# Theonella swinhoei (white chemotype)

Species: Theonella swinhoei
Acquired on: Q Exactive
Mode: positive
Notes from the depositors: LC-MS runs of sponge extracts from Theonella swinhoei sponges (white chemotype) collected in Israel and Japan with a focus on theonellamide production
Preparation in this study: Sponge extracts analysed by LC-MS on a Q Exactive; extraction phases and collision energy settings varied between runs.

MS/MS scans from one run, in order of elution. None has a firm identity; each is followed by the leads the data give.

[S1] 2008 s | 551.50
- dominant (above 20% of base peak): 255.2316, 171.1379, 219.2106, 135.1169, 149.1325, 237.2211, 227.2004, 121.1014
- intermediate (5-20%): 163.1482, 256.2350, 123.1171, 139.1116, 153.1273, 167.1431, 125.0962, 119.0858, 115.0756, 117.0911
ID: By mass alone: 163.1482 C12H19+, 149.1325 C11H17+, 135.1169 C10H15+, 123.1171 C9H15+, 121.1014 C9H13+, 119.0858 C9H11+, 115.0756 C6H11O2+.

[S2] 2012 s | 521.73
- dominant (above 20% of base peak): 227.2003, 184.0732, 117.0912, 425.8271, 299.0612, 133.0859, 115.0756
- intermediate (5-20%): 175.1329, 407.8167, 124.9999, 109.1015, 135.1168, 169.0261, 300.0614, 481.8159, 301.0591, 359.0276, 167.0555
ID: By mass alone: 135.1168 C10H15+, 115.0756 C6H11O2+, 109.1015 C8H13+.

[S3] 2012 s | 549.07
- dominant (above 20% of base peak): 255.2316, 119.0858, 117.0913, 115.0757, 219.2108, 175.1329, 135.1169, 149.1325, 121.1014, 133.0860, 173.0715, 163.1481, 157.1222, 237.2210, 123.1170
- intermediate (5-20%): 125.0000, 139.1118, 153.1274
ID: By mass alone: 149.1325 C11H17+, 135.1169 C10H15+, 123.1170 C9H15+, 121.1014 C9H13+, 119.0858 C9H11+, 117.0913 C6H13O2+, 115.0757 C6H11O2+.

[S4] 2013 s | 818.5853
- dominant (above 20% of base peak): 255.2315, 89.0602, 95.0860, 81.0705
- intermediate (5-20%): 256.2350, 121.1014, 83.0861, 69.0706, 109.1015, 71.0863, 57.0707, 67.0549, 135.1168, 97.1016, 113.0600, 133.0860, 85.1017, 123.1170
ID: By mass alone: 135.1168 C10H15+, 123.1170 C9H15+, 121.1014 C9H13+, 113.0600 C6H9O2+, 109.1015 C8H13+, 97.1016 C7H13+, 95.0860 C7H11+, 89.0602 C4H9O2+, 85.1017 C6H13+, 83.0861 C6H11+, 81.0705 C6H9+, 71.0863 C5H11+, 69.0706 C5H9+, 67.0549 C5H7+, 57.0707 C4H9+. Often a marker: 89.0602 (polyethylene glycol unit); isomers are possible.

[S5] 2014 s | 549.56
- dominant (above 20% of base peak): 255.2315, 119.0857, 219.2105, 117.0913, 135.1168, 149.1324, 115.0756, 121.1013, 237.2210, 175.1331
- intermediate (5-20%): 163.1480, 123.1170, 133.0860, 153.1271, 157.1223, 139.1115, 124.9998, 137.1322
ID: By mass alone: 135.1168 C10H15+, 123.1170 C9H15+, 121.1013 C9H13+, 119.0857 C9H11+, 117.0913 C6H13O2+, 115.0756 C6H11O2+.

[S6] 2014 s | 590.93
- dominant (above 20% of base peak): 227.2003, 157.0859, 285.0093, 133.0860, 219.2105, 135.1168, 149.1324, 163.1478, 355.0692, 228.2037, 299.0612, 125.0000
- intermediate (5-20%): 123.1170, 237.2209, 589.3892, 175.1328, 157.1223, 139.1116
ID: By mass alone: 135.1168 C10H15+, 123.1170 C9H15+.

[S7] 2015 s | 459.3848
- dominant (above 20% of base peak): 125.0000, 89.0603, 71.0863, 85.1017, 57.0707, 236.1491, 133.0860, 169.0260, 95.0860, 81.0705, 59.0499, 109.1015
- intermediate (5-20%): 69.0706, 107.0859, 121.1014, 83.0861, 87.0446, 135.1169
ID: By mass alone: 135.1169 C10H15+, 121.1014 C9H13+, 109.1015 C8H13+, 107.0859 C8H11+, 95.0860 C7H11+, 89.0603 C4H9O2+, 87.0446 C4H7O2+, 85.1017 C6H13+, 83.0861 C6H11+, 81.0705 C6H9+, 71.0863 C5H11+, 69.0706 C5H9+, 59.0499 C3H7O+, 57.0707 C4H9+. Often a marker: 89.0603 (polyethylene glycol unit); isomers are possible.

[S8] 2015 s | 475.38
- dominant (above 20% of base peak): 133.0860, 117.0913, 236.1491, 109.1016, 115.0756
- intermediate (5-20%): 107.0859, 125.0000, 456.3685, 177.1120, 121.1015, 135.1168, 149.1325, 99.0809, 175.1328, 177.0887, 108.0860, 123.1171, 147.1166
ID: By mass alone: 149.1325 C11H17+, 135.1168 C10H15+, 123.1171 C9H15+, 121.1015 C9H13+, 117.0913 C6H13O2+, 115.0756 C6H11O2+, 109.1016 C8H13+, 107.0859 C8H11+, 99.0809 C6H11O+.

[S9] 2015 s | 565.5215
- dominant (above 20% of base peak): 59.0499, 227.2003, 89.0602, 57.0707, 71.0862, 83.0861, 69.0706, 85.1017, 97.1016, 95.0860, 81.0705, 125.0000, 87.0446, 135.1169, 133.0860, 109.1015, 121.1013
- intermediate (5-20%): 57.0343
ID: By mass alone: 135.1169 C10H15+, 121.1013 C9H13+, 109.1015 C8H13+, 97.1016 C7H13+, 95.0860 C7H11+, 89.0602 C4H9O2+, 87.0446 C4H7O2+, 85.1017 C6H13+, 83.0861 C6H11+, 81.0705 C6H9+, 71.0862 C5H11+, 69.0706 C5H9+, 59.0499 C3H7O+, 57.0707 C4H9+, 57.0343 C3H5O+. Often a marker: 89.0602 (polyethylene glycol unit); isomers are possible.

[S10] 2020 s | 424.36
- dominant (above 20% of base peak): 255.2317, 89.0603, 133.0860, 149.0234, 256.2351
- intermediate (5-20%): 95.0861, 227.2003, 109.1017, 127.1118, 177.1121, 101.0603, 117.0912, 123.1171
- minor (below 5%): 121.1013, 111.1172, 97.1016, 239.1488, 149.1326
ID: By mass alone: 123.1171 C9H15+, 109.1017 C8H13+, 101.0603 C5H9O2+, 95.0861 C7H11+, 89.0603 C4H9O2+. Often a marker: 89.0603 (polyethylene glycol unit); isomers are possible.

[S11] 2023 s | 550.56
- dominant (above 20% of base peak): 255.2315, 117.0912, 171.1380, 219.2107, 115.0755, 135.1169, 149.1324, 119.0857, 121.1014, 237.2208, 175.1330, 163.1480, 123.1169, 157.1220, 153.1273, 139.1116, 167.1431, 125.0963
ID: By mass alone: 135.1169 C10H15+, 123.1169 C9H15+, 121.1014 C9H13+, 119.0857 C9H11+.

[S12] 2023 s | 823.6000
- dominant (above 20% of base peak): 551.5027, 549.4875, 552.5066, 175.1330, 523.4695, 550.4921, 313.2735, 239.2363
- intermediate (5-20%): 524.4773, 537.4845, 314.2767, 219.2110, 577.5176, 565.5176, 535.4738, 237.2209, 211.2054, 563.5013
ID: Ion formula probably C47H85NO8P+. What was isolated is the M+1 isotope of that ion.

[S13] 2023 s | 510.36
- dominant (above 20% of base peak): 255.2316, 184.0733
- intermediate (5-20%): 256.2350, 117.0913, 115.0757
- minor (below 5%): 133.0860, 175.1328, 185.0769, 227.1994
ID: By mass alone: 117.0913 C6H13O2+, 115.0757 C6H11O2+.

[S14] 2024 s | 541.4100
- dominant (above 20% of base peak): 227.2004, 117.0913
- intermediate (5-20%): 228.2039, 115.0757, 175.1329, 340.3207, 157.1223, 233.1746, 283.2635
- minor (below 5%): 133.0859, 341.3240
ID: By mass alone: 117.0913 C6H13O2+, 115.0757 C6H11O2+.

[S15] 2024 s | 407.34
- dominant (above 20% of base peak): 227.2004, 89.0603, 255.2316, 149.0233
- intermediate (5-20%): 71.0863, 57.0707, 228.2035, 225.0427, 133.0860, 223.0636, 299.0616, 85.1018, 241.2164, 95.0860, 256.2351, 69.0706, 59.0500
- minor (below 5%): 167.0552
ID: By mass alone: 95.0860 C7H11+, 89.0603 C4H9O2+, 85.1018 C6H13+, 71.0863 C5H11+, 69.0706 C5H9+, 59.0500 C3H7O+, 57.0707 C4H9+. Often a marker: 89.0603 (polyethylene glycol unit); isomers are possible.

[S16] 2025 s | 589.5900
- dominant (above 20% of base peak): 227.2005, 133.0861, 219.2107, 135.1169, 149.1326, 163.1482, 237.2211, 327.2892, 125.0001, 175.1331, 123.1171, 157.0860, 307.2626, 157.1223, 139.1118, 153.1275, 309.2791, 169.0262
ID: By mass alone: 163.1482 C12H19+, 149.1326 C11H17+, 135.1169 C10H15+, 123.1171 C9H15+.

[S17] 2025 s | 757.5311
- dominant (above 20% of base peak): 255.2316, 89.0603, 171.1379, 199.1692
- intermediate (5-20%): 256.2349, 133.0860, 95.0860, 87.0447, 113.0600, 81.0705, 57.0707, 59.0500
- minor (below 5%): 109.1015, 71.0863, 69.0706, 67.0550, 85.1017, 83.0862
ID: By mass alone: 113.0600 C6H9O2+, 95.0860 C7H11+, 89.0603 C4H9O2+, 87.0447 C4H7O2+, 81.0705 C6H9+, 59.0500 C3H7O+, 57.0707 C4H9+. Often a marker: 89.0603 (polyethylene glycol unit); isomers are possible.

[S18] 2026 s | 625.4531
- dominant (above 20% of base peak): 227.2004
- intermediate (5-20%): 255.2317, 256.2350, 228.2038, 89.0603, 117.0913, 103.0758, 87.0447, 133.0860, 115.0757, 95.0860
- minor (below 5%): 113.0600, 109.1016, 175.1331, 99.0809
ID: By mass alone: 117.0913 C6H13O2+, 115.0757 C6H11O2+, 103.0758 C5H11O2+, 95.0860 C7H11+, 89.0603 C4H9O2+, 87.0447 C4H7O2+. Often a marker: 89.0603 (polyethylene glycol unit); isomers are possible.

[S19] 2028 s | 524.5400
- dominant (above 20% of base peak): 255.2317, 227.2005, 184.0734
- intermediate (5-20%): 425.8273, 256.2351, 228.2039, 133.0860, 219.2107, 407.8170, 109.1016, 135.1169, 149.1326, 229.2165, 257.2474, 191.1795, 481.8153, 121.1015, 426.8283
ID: By mass alone: 149.1326 C11H17+, 135.1169 C10H15+, 121.1015 C9H13+, 109.1016 C8H13+.

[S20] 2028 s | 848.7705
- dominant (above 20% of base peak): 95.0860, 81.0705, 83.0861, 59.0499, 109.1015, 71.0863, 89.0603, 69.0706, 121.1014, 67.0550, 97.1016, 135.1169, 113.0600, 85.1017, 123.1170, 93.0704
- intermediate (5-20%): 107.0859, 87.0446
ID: By mass alone: 135.1169 C10H15+, 123.1170 C9H15+, 121.1014 C9H13+, 113.0600 C6H9O2+, 109.1015 C8H13+, 107.0859 C8H11+, 97.1016 C7H13+, 95.0860 C7H11+, 93.0704 C7H9+, 89.0603 C4H9O2+, 87.0446 C4H7O2+, 85.1017 C6H13+, 83.0861 C6H11+, 81.0705 C6H9+, 71.0863 C5H11+, 69.0706 C5H9+, 67.0550 C5H7+, 59.0499 C3H7O+. Often a marker: 89.0603 (polyethylene glycol unit); isomers are possible.

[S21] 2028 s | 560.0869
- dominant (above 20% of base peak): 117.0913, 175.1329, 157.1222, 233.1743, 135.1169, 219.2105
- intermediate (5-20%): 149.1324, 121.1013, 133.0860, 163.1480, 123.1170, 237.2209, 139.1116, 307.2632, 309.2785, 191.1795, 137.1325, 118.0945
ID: By mass alone: 149.1324 C11H17+, 137.1325 C10H17+, 135.1169 C10H15+, 123.1170 C9H15+, 121.1013 C9H13+, 117.0913 C6H13O2+.

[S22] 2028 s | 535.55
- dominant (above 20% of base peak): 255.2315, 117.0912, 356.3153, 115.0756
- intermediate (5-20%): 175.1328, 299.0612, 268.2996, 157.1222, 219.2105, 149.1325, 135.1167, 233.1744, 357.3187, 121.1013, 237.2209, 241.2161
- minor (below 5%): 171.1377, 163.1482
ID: By mass alone: 149.1325 C11H17+, 135.1167 C10H15+, 121.1013 C9H13+, 115.0756 C6H11O2+.

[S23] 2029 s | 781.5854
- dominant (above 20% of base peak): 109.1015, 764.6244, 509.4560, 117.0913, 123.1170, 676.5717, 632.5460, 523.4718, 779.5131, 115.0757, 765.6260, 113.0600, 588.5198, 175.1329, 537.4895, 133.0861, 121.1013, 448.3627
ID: By mass alone: 123.1170 C9H15+, 121.1013 C9H13+, 117.0913 C6H13O2+, 115.0757 C6H11O2+, 113.0600 C6H9O2+, 109.1015 C8H13+.

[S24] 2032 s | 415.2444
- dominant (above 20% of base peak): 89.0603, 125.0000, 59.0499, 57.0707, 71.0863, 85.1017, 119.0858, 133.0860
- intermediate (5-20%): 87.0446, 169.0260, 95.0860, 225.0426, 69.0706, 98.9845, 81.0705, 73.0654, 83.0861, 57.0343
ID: By mass alone: 119.0858 C9H11+, 95.0860 C7H11+, 89.0603 C4H9O2+, 87.0446 C4H7O2+, 85.1017 C6H13+, 83.0861 C6H11+, 81.0705 C6H9+, 73.0654 C4H9O+, 71.0863 C5H11+, 69.0706 C5H9+, 59.0499 C3H7O+, 57.0707 C4H9+, 57.0343 C3H5O+. Often a marker: 89.0603 (polyethylene glycol unit); isomers are possible.

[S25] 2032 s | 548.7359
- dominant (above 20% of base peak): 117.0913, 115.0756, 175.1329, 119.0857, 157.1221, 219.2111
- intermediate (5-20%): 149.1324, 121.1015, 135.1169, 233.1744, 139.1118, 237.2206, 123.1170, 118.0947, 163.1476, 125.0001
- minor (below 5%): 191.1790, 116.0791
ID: By mass alone: 135.1169 C10H15+, 123.1170 C9H15+, 121.1015 C9H13+, 119.0857 C9H11+, 117.0913 C6H13O2+, 115.0756 C6H11O2+.
